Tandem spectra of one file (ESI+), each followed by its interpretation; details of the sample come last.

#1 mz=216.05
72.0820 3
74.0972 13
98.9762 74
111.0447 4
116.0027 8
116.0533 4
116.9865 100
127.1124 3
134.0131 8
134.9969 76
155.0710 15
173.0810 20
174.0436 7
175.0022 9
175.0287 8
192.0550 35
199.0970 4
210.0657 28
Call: No confident formula. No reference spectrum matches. RT = 538 s

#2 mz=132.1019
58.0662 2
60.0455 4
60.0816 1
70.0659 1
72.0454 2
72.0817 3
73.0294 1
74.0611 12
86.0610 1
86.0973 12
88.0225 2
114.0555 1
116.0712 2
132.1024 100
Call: Fragments with one fitting formula: 116.0712 C5H10NO2+, 86.0973 C5H12N+, 86.0610 C4H8NO+, 74.0611 C3H8NO+, 73.0294 C3H5O2+, 72.0817 C4H10N+, 72.0454 C3H6NO+, 70.0659 C4H8N+, 58.0662 C3H8N+. No confident formula. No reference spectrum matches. RT = 557 s

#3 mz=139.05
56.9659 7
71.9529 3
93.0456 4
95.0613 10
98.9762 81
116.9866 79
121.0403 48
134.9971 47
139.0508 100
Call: Fragments with one fitting formula: 95.0613 C5H7N2+, 93.0456 C5H5N2+. No confident formula. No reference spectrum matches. RT = 591 s

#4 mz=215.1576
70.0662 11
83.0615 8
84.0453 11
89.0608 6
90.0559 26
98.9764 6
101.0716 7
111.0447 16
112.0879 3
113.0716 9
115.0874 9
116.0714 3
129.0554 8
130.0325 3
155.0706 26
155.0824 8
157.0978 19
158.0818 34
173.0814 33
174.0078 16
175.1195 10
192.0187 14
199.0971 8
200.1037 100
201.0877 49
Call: Fragments with one fitting formula: 83.0615 C4H7N2+, 70.0662 C4H8N+. No confident formula. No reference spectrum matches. RT = 693 s

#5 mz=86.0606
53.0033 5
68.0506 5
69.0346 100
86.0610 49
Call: Fragments with one fitting formula: 69.0346 C4H5O+, 68.0506 C4H6N+. No confident formula. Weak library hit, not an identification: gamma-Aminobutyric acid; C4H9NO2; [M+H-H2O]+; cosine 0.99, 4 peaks. RT = 705 s

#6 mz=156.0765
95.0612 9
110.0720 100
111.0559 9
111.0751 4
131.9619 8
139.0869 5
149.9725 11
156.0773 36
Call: Fragments with one fitting formula: 111.0559 C5H7N2O+, 95.0612 C5H7N2+. No confident formula. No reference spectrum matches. RT = 748 s

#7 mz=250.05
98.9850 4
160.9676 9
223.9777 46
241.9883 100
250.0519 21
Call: Reads as inorganic or metal-containing ion. RT = 765 s

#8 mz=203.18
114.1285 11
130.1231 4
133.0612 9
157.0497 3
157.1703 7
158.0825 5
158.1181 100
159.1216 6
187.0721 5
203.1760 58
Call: No confident formula. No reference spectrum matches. RT = 778 s

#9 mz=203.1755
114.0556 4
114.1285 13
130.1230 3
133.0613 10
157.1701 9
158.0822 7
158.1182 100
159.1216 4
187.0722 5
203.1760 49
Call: Fragments with one fitting formula: 158.1182 C8H16NO2+, 157.1701 C9H21N2+, 114.1285 C7H16N+. No confident formula. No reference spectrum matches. RT = 788 s

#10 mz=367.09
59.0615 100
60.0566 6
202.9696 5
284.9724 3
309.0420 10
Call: Fragments with one fitting formula: 59.0615 C2H7N2+. No confident formula. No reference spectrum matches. RT = 884 s

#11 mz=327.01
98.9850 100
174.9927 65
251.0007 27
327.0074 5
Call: No confident formula. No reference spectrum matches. RT = 891 s

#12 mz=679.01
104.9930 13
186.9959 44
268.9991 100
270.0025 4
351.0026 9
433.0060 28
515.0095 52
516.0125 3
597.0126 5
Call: Reads as salt cluster ion (C16H24O16Na9+). RT = 942 s

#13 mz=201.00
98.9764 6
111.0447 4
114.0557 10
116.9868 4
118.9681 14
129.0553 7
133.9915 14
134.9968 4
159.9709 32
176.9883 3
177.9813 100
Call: No confident formula. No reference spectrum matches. RT = 1389 s

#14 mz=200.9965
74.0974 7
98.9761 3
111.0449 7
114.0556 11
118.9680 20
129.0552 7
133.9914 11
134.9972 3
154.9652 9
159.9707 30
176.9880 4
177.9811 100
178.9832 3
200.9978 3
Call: Reads as inorganic or metal-containing ion. RT = 1433 s

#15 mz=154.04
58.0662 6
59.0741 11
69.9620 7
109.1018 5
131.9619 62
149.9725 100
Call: No confident formula. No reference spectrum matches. RT = 2165 s

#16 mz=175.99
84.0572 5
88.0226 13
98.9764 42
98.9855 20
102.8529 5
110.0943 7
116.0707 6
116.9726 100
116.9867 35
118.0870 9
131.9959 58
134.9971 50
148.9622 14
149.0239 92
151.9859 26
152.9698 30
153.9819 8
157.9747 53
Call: No confident formula. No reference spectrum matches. RT = 2182 s

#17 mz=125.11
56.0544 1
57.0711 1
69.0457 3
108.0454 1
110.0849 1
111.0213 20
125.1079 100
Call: Fragments with one fitting formula: 69.0457 C3H5N2+. No confident formula. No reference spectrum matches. RT = 2521 s

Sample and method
Organism or sample type: Avena barbata
MS platform: Q Exactive
Preparation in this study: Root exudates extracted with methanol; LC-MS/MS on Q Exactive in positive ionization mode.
This injection: material: root exudate; setting: hydroponic culture; time: 6 weeks; method: positive mode, MS/MS, Q Exactive; extract: methanol
Project: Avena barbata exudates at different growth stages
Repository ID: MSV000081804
